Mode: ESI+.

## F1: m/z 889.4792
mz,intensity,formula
155.0817,4,
217.1333,12,C13H17N2O+
229.1547,31,
230.1574,5,
235.1445,5,C13H19N2O2+
245.1280,13,
263.1383,11,
286.1751,12,
287.1803,3,
337.2215,3,
360.1914,10,
383.2281,100,
384.2309,21,
385.2325,3,
399.2005,6,
507.2567,4,
530.2958,5,
627.3486,34,
628.3511,13,
629.3539,3,
790.4136,3,
889.4785,25,precursor
Annotation?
[M+H]+ of C46H64N8O10; a weak lead is CCC(C)C(NC(=O)C1CCCN1C(=O)CNC(=O)C1CCCN1C(=O)C(Cc1ccccc1)NC(=O)C1CCCN1C(=O)C(Cc1ccc(O)cc1)NC(=O)C(N)C(C)C)C(=O)O or something close to it. Likely class: Carboxylic acids and derivatives. Confidence 0.51. Observed at 4.1 min.
Chance of each structure for C46H64N8O10 [M+H]+: CCC(C)C(NC(=O)C1CCCN1C(=O)CNC(=O)C1CCCN1C(=O)C(Cc1ccccc1)NC(=O)C1CCCN1C(=O)C(Cc1ccc(O)cc1)NC(=O)C(N)C(C)C)C(=O)O (0.38); none of these (0.62)

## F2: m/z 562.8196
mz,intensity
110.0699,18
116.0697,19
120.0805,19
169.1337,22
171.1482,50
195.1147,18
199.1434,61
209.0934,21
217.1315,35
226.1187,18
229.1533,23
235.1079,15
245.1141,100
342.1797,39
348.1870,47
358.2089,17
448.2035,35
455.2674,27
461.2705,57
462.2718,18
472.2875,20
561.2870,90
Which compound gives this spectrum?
Low-mass fragments fit 116.0697 C5H10NO2+. Observed at 4.1 min.

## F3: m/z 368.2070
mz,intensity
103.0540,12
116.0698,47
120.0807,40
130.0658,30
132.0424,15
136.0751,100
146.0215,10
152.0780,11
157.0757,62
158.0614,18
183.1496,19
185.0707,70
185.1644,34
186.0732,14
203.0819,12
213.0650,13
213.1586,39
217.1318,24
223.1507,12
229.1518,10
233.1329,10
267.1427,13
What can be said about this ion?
Low-mass fragments fit 116.0698 C5H10NO2+. Observed at 4.0 min.

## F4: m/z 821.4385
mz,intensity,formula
127.0856,11,C6H11N2O+
155.0804,28,
169.1332,53,C9H17N2O+
197.1290,11,C10H17N2O2+
215.1393,100,C10H19N2O3+
216.1422,11,
229.1540,77,
245.1275,24,
272.1605,36,
302.1492,12,
338.1340,38,
360.1921,20,
385.2442,29,
409.2067,41,
437.2024,80,
438.2058,15,
530.2957,33,
531.2974,10,
550.2852,36,
581.3632,17,
607.3074,27,
608.3056,10,
What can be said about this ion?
Likely formula C38H60N8O12 ([M+H]+, ion C38H61N8O12+). Confidence 0.89. Observed at 3.7 min.
Chance of each structure for C38H60N8O12 [M+H]+: CC(C)CC(NC(=O)C(NC(=O)C1CCCN1C(=O)C(CCC(=O)O)NC(=O)C1CCC(=O)N1)C(C)C)C(=O)NCC(=O)N1CCCC1C(=O)NC(C(=O)O)C(C)C (in silico) (0.20); none of these (0.80)

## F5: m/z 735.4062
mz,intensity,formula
116.0707,16,C5H10NO2+
120.0804,14,C8H10N+
136.0761,27,C8H10NO+
185.1644,24,C10H21N2O+
213.1593,31,C11H21N2O2+
214.1624,6,
217.1335,74,C13H17N2O+
218.1364,11,
233.1282,11,C13H17N2O2+
245.1279,100,C14H17N2O2+
246.1311,14,
261.1227,20,C14H17N2O3+
263.1378,27,
326.2060,6,
360.1910,73,
361.1933,18,
376.2202,10,
388.1859,6,
408.1893,10,
473.2745,6,
523.2531,31,
524.2549,7,
What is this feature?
[M+H]+ of C39H54N6O8; a weak lead is CC(C)CC(N)C(=O)NC(C(=O)NC(Cc1ccc(O)cc1)C(=O)N1CCCC1C(=O)NC(Cc1ccccc1)C(=O)N1CCCC1C(=O)O)C(C)C or something close to it. Likely class: Polypeptides. Confidence 0.52. Observed at 4.0 min.
Chance of each structure for C39H54N6O8 [M+H]+: CC(C)CC(N)C(=O)NC(C(=O)NC(Cc1ccc(O)cc1)C(=O)N1CCCC1C(=O)NC(Cc1ccccc1)C(=O)N1CCCC1C(=O)O)C(C)C (0.38); CCC(C)C(NC(=O)C(N)C(C)C)C(=O)NC(Cc1ccc(O)cc1)C(=O)N1CCCC1C(=O)NC(Cc1ccccc1)C(=O)N1CCCC1C(=O)O (in silico) (0.03); none of these (0.59)

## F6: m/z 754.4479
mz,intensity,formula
116.0697,6,
169.1332,13,C9H17N2O+
197.1286,31,C10H17N2O2+
198.1299,4,
217.1331,8,C13H17N2O+
229.1554,21,C11H21N2O3+
244.1298,5,
245.1264,5,
263.1384,26,C14H19N2O3+
264.1409,6,
296.1965,47,
297.1992,8,
326.2048,9,
360.1913,100,
361.1935,27,
367.2680,7,
393.2478,6,
395.2614,21,
396.2714,7,
492.3173,7,
752.4058,7,
754.4503,31,precursor
Which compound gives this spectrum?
Likely formula C39H59N7O8 ([M+H]+, ion C39H60N7O8+). Likely class: Polypeptides. Confidence 0.87. Observed at 4.0 min.
Chance of each structure for C39H59N7O8 [M+H]+: CC(C)C(N)C(=O)N1CCCC1C(=O)NC(C(=O)NC(C(=O)N1CCCC1C(=O)N1CCCC1C(=O)NC(Cc1ccccc1)C(=O)O)C(C)C)C(C)C (in silico) (0.12); none of these (0.88)

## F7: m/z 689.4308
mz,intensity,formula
110.0707,18,C5H8N3+
129.1023,7,C6H13N2O+
183.1478,15,
211.1439,14,
217.1325,7,C13H17N2O+
223.1552,41,
229.1541,100,
230.1556,14,
244.1312,13,
251.1490,54,
252.1521,14,
254.0906,11,
263.1403,8,
282.0859,15,
326.2069,14,
360.1880,12,
364.2319,10,
439.2889,22,
440.2913,9,
461.2832,18,
686.3682,11,
689.4296,27,precursor
What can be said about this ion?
Likely formula C34H56N8O7 ([M+H]+, ion C34H57N8O7+). Confidence 0.93. Observed at 3.9 min.
Chance of each structure for C34H56N8O7 [M+H]+: CC(C)CC(NC(=O)C1CCCN1C(=O)C(CC(C)C)NC(=O)C1CCCN1C(=O)C(CC(C)C)NC(=O)C(N)Cc1cnc[nH]1)C(=O)O (0.28); none of these (0.72)

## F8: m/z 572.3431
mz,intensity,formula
98.0600,7,C5H8NO+
120.0803,14,C8H10N+
126.0546,14,C6H8NO2+
169.1340,39,C9H17N2O+
195.1130,10,C10H15N2O2+
197.1276,35,C10H17N2O2+
198.1315,7,
217.1326,38,C13H17N2O+
218.1363,6,
229.1520,5,
245.1274,28,
263.1383,9,
279.1700,21,C15H23N2O3+
294.1799,8,
342.1788,9,
360.1926,12,C19H26N3O4+
376.2213,43,
377.2254,11,
473.2745,100,C25H37N4O5+ (C5H9NO lost)
474.2777,35,
475.2794,7,
572.3391,14,precursor
What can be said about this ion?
[M+H]+ of C30H45N5O6; a weak lead is CC(C)CC(NC(=O)C(Cc1ccccc1)NC(=O)C1CCCN1C(=O)C1CCCN1C(=O)C(N)C(C)C)C(=O)O or something close to it. Likely class: Polypeptides. Confidence 0.55. Observed at 3.9 min.
Chance of each structure for C30H45N5O6 [M+H]+: CC(C)CC(NC(=O)C(Cc1ccccc1)NC(=O)C1CCCN1C(=O)C1CCCN1C(=O)C(N)C(C)C)C(=O)O (0.55); CCC(C)C(NC(=O)C(Cc1ccccc1)NC(=O)C1CCCN1C(=O)C1CCCN1C(=O)C(N)C(C)C)C(=O)O (in silico) (0.05); none of these (0.40)

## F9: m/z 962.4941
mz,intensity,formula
213.1225,18,
217.1299,20,C8H17N4O3+
227.1020,45,
229.1512,18,
244.1278,20,
245.1271,26,
326.1700,42,
326.2034,20,
327.1677,19,
383.2268,18,
445.2354,17,
471.2227,33,
472.2250,19,
473.2411,22,
548.2687,100,
549.2682,31,
570.2853,33,
741.3978,16,
792.3892,60,
793.3952,24,
887.4633,16,C46H63N8O10+ (C2H5NO2 lost)
962.4918,53,precursor
What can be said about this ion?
Likely formula C48H67N9O12 ([M+H]+, ion C48H68N9O12+). Confidence 0.81. Observed at 4.1 min.
Chance of each structure for C48H67N9O12 [M+H]+: CC(NC(=O)C(N)C(C)C)C(=O)N1CCCC1C(=O)NC(Cc1ccccc1)C(=O)N1CCCC1C(=O)NC(CCC(=O)O)C(=O)NC(C(=O)NC(Cc1ccccc1)C(=O)NCC(=O)O)C(C)C (in silico) (0.14); none of these (0.86)

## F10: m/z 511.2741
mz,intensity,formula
84.0424,14,
84.0834,16,
86.0954,16,C5H12N+
116.0700,53,C5H10NO2+
120.0807,17,C8H10N+
129.1031,13,C6H13N2O+
158.0827,16,C7H12NO3+
173.1269,13,C8H17N2O2+
183.1510,13,C10H19N2O+
215.1366,13,
218.1255,15,
229.1532,45,C11H21N2O3+
239.1389,20,C12H19N2O3+
240.1377,12,C16H18NO+
255.1310,18,C7H19N4O6+
263.1379,13,
283.1270,100,
284.1217,14,
293.0851,12,
305.1315,12,C12H21N2O7+
326.2057,13,C16H28N3O4+
406.1824,14,C21H28NO7+
What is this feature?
Ion formula probably C24H39N4O8+. A better scan would help confirm this. Confidence 0.67. Observed at 4.1 min.

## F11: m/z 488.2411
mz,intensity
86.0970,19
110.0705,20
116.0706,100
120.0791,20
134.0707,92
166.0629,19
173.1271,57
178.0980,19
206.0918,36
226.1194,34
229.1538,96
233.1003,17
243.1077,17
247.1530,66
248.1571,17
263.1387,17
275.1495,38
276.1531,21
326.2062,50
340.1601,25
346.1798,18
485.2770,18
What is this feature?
Low-mass fragments fit 116.0706 C5H10NO2+, 86.0970 C5H12N+. Observed at 3.8 min.

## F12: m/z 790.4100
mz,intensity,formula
120.0804,18,C8H10N+
136.0770,11,C8H10NO+
155.0803,16,
217.1329,9,C13H17N2O+
229.1534,88,C11H21N2O3+
230.1562,9,
233.1277,12,C13H17N2O2+
245.1273,16,
261.1224,24,
263.1378,8,
286.1753,33,
326.2053,7,
360.1901,12,
365.2209,9,
383.2278,100,
384.2310,24,
408.1905,12,
530.2946,16,
531.3004,8,
562.2610,11,
627.3516,8,
790.4100,80,precursor
Which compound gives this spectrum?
Likely CCC(C)C(NC(=O)C1CCCN1C(=O)CNC(=O)C1CCCN1C(=O)C(Cc1ccccc1)NC(=O)C1CCCN1C(=O)C(N)Cc1ccc(O)cc1)C(=O)O or a close isomer (C41H55N7O9, [M+H]+). Confidence 0.71. Observed at 3.9 min.
Chance of each structure for C41H55N7O9 [M+H]+: CCC(C)C(NC(=O)C1CCCN1C(=O)CNC(=O)C1CCCN1C(=O)C(Cc1ccccc1)NC(=O)C1CCCN1C(=O)C(N)Cc1ccc(O)cc1)C(=O)O (0.71); none of these (0.29)

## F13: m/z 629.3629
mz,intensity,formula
116.0700,15,C5H10NO2+
120.0804,8,C8H10N+
127.0868,8,C6H11N2O+
155.0798,17,
183.1480,13,
211.1430,10,C11H19N2O2+
215.1373,8,
217.1329,40,C13H17N2O+
229.1543,100,C11H21N2O3+
244.1286,8,C10H18N3O4+
245.1254,14,C9H17N4O4+
254.1481,25,
263.1391,11,C14H19N2O3+
274.1507,17,C10H20N5O4+
282.0884,8,
302.1473,8,
373.2212,31,
374.2267,8,
376.2213,9,
401.2209,9,C21H29N4O4+
473.2735,8,
629.3632,16,precursor
What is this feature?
[M+H]+ of C32H48N6O7; a weak lead is CCC(C)C(NC(=O)C1CCCN1C(=O)C(Cc1ccccc1)NC(=O)C1CCCN1C(=O)CN)C(=O)NC(C(=O)O)C(C)C or something close to it. Likely class: Polypeptides. Confidence 0.51. Observed at 4.0 min.
Chance of each structure for C32H48N6O7 [M+H]+: CCC(C)C(NC(=O)C1CCCN1C(=O)C(Cc1ccccc1)NC(=O)C1CCCN1C(=O)CN)C(=O)NC(C(=O)O)C(C)C (0.33); CC(C)CC(NC(=O)C1CCCN1C(=O)C(Cc1ccccc1)NC(=O)C1CCCN1C(=O)CN)C(=O)NC(C(=O)O)C(C)C (in silico) (0.04); none of these (0.63)

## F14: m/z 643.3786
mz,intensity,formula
116.0697,10,C5H10NO2+
120.0795,11,C8H10N+
155.0823,13,C7H11N2O2+
183.1485,16,C10H19N2O+
207.1126,7,C11H15N2O2+
211.1462,13,
215.1362,8,
217.1333,40,C13H17N2O+
218.1353,8,
229.1533,100,C11H21N2O3+
230.1582,11,
245.1260,13,
268.1641,15,
274.1542,15,
302.1478,6,
387.2375,32,
388.2398,9,
415.2331,15,
473.2712,11,
530.2938,9,C27H40N5O6+
532.2332,13,
643.3795,18,precursor
Identity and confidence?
Likely formula C33H50N6O7 ([M+H]+, ion C33H51N6O7+). Likely class: Polypeptides. Confidence 0.84. Observed at 4.1 min.

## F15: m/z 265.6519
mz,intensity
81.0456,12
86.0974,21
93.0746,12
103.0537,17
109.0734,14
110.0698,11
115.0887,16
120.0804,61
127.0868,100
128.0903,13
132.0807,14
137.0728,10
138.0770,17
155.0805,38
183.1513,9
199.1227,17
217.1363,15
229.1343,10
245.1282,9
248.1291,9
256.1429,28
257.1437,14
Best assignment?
No confident match or formula. Observed at 3.8 min.

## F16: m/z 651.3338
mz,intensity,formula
116.0718,7,C5H10NO2+
167.0815,9,C8H11N2O2+
183.1488,9,C10H19N2O+
184.1058,11,
195.0755,9,C9H11N2O3+
211.1446,10,C11H19N2O2+
212.1028,38,C9H14N3O3+
213.1067,6,
217.1274,5,C8H17N4O3+
229.1548,100,C11H21N2O3+
230.1575,17,
244.1306,5,
245.1258,5,
261.1596,5,C15H21N2O2+
309.1440,11,
310.2107,6,
326.2036,21,C11H28N5O6+
327.2103,5,
423.2270,5,
440.2480,21,
441.2554,6,
649.4299,5,
What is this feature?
Likely formula C30H46N6O10 ([M+H]+, ion C30H47N6O10+). A better scan would help confirm this. Confidence 0.87. Observed at 4.0 min.

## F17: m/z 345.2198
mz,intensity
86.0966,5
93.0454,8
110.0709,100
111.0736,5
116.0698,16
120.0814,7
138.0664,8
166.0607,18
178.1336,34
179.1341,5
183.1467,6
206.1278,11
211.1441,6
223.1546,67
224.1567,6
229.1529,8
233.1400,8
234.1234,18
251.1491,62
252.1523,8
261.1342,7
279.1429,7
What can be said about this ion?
Likely magnesium adduct ion: MgC13H34N2O5Na+. Confidence 0.51. Observed at 3.8 min.

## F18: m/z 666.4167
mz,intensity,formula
86.0959,4,C5H12N+
126.0543,4,
183.1122,3,
183.1492,4,
195.1131,3,
200.1385,2,
211.1051,4,
211.1425,6,
213.1236,2,
228.1337,25,C10H18N3O3+
229.1541,42,C11H21N2O3+
230.1566,4,
244.1281,2,
325.1849,5,
326.2068,100,
327.2090,17,
328.2108,2,
341.2165,4,
353.1806,4,
410.2759,2,
438.2668,2,
439.2888,6,
Annotation?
Likely formula C32H55N7O8 ([M+H]+, ion C32H56N7O8+). Likely class: Polypeptides. Confidence 0.72. Observed at 3.8 min.

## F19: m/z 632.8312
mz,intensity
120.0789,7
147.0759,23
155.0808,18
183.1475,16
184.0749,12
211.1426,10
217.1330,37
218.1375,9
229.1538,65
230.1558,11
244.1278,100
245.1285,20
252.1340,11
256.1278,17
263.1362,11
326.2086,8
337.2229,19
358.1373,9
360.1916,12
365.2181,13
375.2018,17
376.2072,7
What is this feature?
No annotation. Observed at 3.8 min.

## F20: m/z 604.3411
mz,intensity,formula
116.0710,28,C5H10NO2+
120.0812,19,C8H10N+
166.0609,80,C7H8N3O2+
183.1491,85,C10H19N2O+
199.1083,35,C9H15N2O3+
211.1431,53,C11H19N2O2+
217.1323,40,
226.1199,23,C10H16N3O3+
227.1022,37,
229.1541,100,C11H21N2O3+
230.1560,24,
249.1338,74,
251.1495,26,
277.1288,39,
279.1421,54,
326.2069,31,
344.1763,18,
346.1872,32,
374.1765,18,C13H24N7O6+
376.1973,18,
487.2651,24,
604.3320,21,
What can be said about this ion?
Likely formula C29H45N7O7 ([M+H]+, ion C29H46N7O7+). Likely class: Polypeptides. Confidence 0.79. Observed at 3.8 min.

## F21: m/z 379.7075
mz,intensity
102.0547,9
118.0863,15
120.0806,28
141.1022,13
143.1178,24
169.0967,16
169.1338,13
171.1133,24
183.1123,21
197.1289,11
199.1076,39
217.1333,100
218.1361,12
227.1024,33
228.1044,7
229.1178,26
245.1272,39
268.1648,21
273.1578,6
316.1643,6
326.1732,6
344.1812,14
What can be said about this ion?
Low-mass fragments fit 118.0863 C5H12NO2+, 102.0547 C4H8NO2+. Observed at 3.7 min.

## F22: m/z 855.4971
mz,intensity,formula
169.1333,5,C9H17N2O+
171.1132,4,
197.1296,8,C10H17N2O2+
199.1080,6,C9H15N2O3+
263.1385,19,
264.1414,5,
296.1957,11,
298.1765,22,
326.2066,3,
360.1914,100,
361.1952,20,
362.1969,4,
369.2480,8,
395.2646,5,
397.2442,39,
398.2457,7,
459.2610,7,
468.3178,7,
478.3047,4,
496.3124,35,
497.3156,11,
855.4957,22,precursor
Best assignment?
[M+H]+ of C43H66N8O10; a weak lead is CC(C)C(NC(=O)C(NC(=O)C1CCCN1C(=O)C(N)C(C)O)C(C)C)C(=O)NC(C(=O)N1CCCC1C(=O)N1CCCC1C(=O)NC(Cc1ccccc1)C(=O)O)C(C)C or something close to it. Likely class: Polypeptides. Confidence 0.61. Observed at 4.0 min.
Chance of each structure for C43H66N8O10 [M+H]+: CC(C)C(NC(=O)C(NC(=O)C1CCCN1C(=O)C(N)C(C)O)C(C)C)C(=O)NC(C(=O)N1CCCC1C(=O)N1CCCC1C(=O)NC(Cc1ccccc1)C(=O)O)C(C)C (0.61); none of these (0.39)

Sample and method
Source given for the study: environmental samples
Instrument: maXis
Preparation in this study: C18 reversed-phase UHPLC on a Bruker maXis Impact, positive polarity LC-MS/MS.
Material: bacterial isolate
Setting: cave
Title: Cave Bacteria Metabolic Profiling
